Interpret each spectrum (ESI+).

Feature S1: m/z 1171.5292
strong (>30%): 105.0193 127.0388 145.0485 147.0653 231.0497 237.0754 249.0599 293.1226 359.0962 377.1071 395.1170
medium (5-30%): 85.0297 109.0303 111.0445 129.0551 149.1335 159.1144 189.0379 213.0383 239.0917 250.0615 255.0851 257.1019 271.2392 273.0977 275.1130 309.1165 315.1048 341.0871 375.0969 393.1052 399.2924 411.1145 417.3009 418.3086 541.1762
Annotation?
Fragments with one fitting formula: 147.0653 C6H11O4+, 129.0551 C6H9O3+, 127.0388 C6H7O3+, 111.0445 C6H7O2+. No confident formula. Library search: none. It comes off at 5.0 min.

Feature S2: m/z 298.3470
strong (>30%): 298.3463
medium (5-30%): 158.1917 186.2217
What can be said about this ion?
Ion formula C20H44N+; adduct and structure open. It comes off at 7.4 min.

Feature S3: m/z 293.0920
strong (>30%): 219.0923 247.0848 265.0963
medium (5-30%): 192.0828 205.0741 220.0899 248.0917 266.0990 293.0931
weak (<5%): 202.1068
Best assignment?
Ion formula probably C17H13N2O3+. This spectrum alone may not be enough to confirm it. It comes off at 5.3 min.

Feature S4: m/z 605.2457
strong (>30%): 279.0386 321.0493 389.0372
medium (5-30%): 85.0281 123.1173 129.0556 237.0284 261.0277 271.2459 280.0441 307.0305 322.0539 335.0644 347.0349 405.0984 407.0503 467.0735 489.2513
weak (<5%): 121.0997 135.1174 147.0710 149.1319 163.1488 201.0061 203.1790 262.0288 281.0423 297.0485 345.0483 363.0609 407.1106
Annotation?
Fragments with one fitting formula: 123.1173 C9H15+, 85.0281 C4H5O2+. No confident formula. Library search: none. It comes off at 5.0 min.

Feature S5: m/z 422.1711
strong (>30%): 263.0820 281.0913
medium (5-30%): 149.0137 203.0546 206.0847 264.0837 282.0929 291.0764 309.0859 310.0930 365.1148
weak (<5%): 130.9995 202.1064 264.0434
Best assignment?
Likely formula C23H23N3O5 ([M+H]+, ion C23H24N3O5+). Estimated probability 0.89. It comes off at 5.9 min.
Assigned peaks: 309.0859: C17H13N2O4+; 291.0764: C17H11N2O3+; 281.0913: C16H13N2O3+; 263.0820: C16H11N2O2+; 202.1064: C9H16NO4+
Candidates for C23H23N3O5 [M+H]+, with the chance of each: CC(C)CC(NC(=O)c1cc2c([nH]c3ccccc32)c(-c2ccc(CO)o2)n1)C(=O)O (in silico) 0.11; CCC(C)C(NC(=O)c1cc2c([nH]c3ccccc32)c(-c2ccc(CO)o2)n1)C(=O)O (in silico) 0.08; other 0.81

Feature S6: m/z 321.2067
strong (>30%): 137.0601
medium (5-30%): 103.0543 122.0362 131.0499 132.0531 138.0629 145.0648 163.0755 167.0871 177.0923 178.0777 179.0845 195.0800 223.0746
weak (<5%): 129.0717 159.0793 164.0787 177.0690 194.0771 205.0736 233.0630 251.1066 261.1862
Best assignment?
Fragments with one fitting formula: 137.0601 C8H9O2+, 103.0543 C8H7+. Candidate ion formulas, none certain: C19H29O4+ (37% of fragment height). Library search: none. It comes off at 7.1 min.

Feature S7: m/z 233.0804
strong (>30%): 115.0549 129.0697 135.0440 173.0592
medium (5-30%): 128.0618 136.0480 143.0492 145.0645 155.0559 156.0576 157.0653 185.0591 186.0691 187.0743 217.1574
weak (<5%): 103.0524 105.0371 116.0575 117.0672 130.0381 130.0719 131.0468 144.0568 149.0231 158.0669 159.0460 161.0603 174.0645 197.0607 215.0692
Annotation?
Likely formula C13H12O4 ([M+H]+, ion C13H13O4+). Likely class: Benzodioxoles. Estimated probability 0.76. It comes off at 6.6 min.
Assigned peaks: 187.0743: C12H11O2+; 185.0591: C12H9O2+; 173.0592: C11H9O2+; 157.0653: C11H9O+; 156.0576: C11H8O+•; 145.0645: C10H9O+; 143.0492: C10H7O+; 135.0440: C8H7O2+; 129.0697: C10H9+; 128.0618: C10H8+•; 115.0549: C9H7+
Candidates, with the chance of each: Samin, OC1OCC2C(c3ccc4c(c3)OCO4)OCC12 as [M+H-H2O]+ 0.08; O=C1CC(C=Cc2ccc3c(c2)OCO3)CO1 as [M+H]+ (in silico) 0.04; 5-(1,3-benzodioxol-5-yl)-3-methylpenta-2,4-dienoic acid, CC(C=Cc1ccc2c(c1)OCO2)=CC(=O)O as [M+H]+ 0.04; other 0.84

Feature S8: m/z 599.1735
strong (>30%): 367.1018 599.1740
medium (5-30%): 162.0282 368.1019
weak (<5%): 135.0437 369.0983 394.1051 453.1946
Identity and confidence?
Likely formula C28H32O13 ([M+Na]+, ion C28H32NaO13+). Estimated probability 0.89. It comes off at 5.3 min.
Assigned peaks: 599.1740: C28H32NaO13+ precursor; 367.1018: C17H19O9+; 162.0282: C7H7NaO3+•; 135.0437: C8H7O2+

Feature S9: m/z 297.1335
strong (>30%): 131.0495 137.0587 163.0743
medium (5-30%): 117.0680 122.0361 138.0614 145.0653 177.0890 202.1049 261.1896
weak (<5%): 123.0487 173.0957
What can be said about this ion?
Likely formula C15H20O6 ([M+H]+, ion C15H21O6+). Estimated probability 0.73. It comes off at 5.5 min.
Assigned peaks: 173.0957: C12H13O+; 163.0743: C10H11O2+; 145.0653: C10H9O+; 137.0587: C8H9O2+; 131.0495: C9H7O+
Candidates for C15H20O6 [M+H]+, with the chance of each: 4-hydroxy-8-(4-hydroxy-3-methoxyphenyl)-6-oxooctanoic acid, COc1cc(CCC(=O)CC(O)CCC(=O)O)ccc1O 0.13; other 0.87

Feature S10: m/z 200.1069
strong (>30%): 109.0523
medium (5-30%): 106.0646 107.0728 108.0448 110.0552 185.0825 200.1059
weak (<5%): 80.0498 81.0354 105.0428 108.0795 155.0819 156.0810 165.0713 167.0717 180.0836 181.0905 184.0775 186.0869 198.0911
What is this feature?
[M+H]+ of C13H13NO; a weak lead is 3-(4-methylanilino)phenol, Cc1ccc(Nc2cccc(O)c2)cc1 or something close to it. Likely class: Benzene and substituted derivatives. Estimated probability 0.51. It comes off at 5.6 min.
Assigned peaks: 200.1059: C13H14NO+ precursor; 109.0523: C6H7NO+•; 108.0448: C6H6NO+; 107.0728: C7H9N+•; 106.0646: C7H8N+

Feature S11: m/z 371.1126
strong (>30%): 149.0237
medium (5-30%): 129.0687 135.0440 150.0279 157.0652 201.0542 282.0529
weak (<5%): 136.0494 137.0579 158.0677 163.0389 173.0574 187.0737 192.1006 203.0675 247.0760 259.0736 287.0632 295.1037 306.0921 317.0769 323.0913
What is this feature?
[M+H]+ of C20H18O7; a weak lead is OC1OCC2C(c3ccc4c(c3)OCO4)OC(c3ccc4c(c3)OCO4)C12 or something close to it. Likely class: Furanoid lignans. Estimated probability 0.50. It comes off at 5.4 min.
Assigned peaks: 323.0913: C19H15O5+; 247.0760: C17H11O2+; 201.0542: C12H9O3+; 157.0652: C11H9O+; 149.0237: C8H5O3+; 135.0440: C8H7O2+
Candidates for C20H18O7 [M+H]+, with the chance of each: Sesaminone, O=C(c1ccc2c(c1)OCO2)C1COC(c2ccc3c(c2)OCO3)C1CO 0.15; 4-Hydroxysesamin, OC1OC(c2ccc3c(c2)OCO3)C2COC(c3ccc4c(c3)OCO4)C12 0.09; paulownin, OC12COC(c3ccc4c(c3)OCO4)C1COC2c1ccc2c(c1)OCO2 0.07; OC1OCC2C(c3ccc4c(c3)OCO4)OC(c3ccc4c(c3)OCO4)C12 0.03; OC1(c2ccc3c(c2)OCO3)OCC2C(c3ccc4c(c3)OCO4)OCC21 (in silico) 0.03; other 0.63

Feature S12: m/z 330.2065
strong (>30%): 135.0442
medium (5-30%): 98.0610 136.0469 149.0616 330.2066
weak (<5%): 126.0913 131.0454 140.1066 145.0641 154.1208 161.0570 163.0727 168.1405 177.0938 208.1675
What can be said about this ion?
Candidate ion formulas, none certain: C20H28NO3+ (45% of fragment height). If right, neutral C20H27NO3, [M+H]+. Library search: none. It comes off at 6.9 min.

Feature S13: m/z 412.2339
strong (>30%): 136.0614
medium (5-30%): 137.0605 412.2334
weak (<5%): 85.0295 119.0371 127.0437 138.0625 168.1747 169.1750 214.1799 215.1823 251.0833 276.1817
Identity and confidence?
[M+H]+ of C22H29N5O3; best candidate, uncertain: CCCCCC(CC(=O)CCc1ccc(O)c(OC)c1)n1cnc2c(N)ncnc21. Likely class: Imidazopyrimidines. Estimated probability 0.65. It comes off at 5.0 min.
Assigned peaks: 412.2334: C22H30N5O3+ precursor; 214.1799: C12H24NO2+; 137.0605: C8H9O2+; 136.0614: C5H6N5+
Candidates for C22H29N5O3 [M+H]+, with the chance of each: CCCCCC(CC(=O)CCc1ccc(O)c(OC)c1)n1cnc2c(N)ncnc21 0.65; other 0.35

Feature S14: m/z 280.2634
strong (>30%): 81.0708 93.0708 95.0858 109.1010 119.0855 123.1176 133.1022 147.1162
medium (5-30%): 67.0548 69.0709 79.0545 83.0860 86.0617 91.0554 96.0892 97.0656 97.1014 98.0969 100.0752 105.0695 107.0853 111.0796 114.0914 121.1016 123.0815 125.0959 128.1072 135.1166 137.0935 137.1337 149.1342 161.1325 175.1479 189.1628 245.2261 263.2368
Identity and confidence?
Tentatively the lipid FA 18:2 amide (C18H33NO, [M+H]+). Estimated probability 0.65. It comes off at 8.0 min.
Assigned peaks: 263.2368: C18H31O+; 245.2261: C18H29+; 147.1162: C11H15+; 135.1166: C10H15+; 128.1072: C7H14NO+; 125.0959: C8H13O+; 123.1176: C9H15+; 121.1016: C9H13+; 119.0855: C9H11+; 114.0914: C6H12NO+; 111.0796: C7H11O+; 109.1010: C8H13+; 107.0853: C8H11+; 105.0695: C8H9+; 100.0752: C5H10NO+; 98.0969: C6H12N+; 97.1014: C7H13+; 97.0656: C6H9O+; 95.0858: C7H11+; 83.0860: C6H11+; 81.0708: C6H9+; 79.0545: C6H7+; 67.0548: C5H7+

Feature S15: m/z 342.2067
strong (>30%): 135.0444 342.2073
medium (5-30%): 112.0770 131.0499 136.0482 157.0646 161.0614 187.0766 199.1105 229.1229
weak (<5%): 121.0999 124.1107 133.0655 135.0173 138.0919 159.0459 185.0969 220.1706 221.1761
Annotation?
No confident formula. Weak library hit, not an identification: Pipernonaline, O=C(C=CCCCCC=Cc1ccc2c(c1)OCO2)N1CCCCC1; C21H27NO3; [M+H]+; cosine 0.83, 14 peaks. It comes off at 7.2 min.

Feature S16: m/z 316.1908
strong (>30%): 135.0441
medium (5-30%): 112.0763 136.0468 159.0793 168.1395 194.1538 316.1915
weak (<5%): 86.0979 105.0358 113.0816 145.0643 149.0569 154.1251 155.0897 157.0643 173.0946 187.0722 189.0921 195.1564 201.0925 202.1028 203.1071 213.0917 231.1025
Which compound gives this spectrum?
Likely piperettine, O=C(CCCCC=Cc1ccc2c(c1)OCO2)N1CCCCC1 (C19H25NO3, [M+H]+). Likely class: Benzodioxoles. Estimated probability 0.79. It comes off at 6.7 min.
Assigned peaks: 316.1915: C19H26NO3+ precursor; 194.1538: C12H20NO+; 135.0441: C8H7O2+; 112.0763: C6H10NO+
Candidates for C19H25NO3 [M+H]+, with the chance of each: piperettine, O=C(CCCCC=Cc1ccc2c(c1)OCO2)N1CCCCC1 0.79; other 0.21

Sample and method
Source given for the study: food metagenome
Instrument: maXis
Sample: method: C18 RP-UHPLC, positive mode, maXis Impact; extract: ethanol; material: Salad_dressing_NFS_for_salads
Title: GFOP - Food - Plate8 normalLQ
Repository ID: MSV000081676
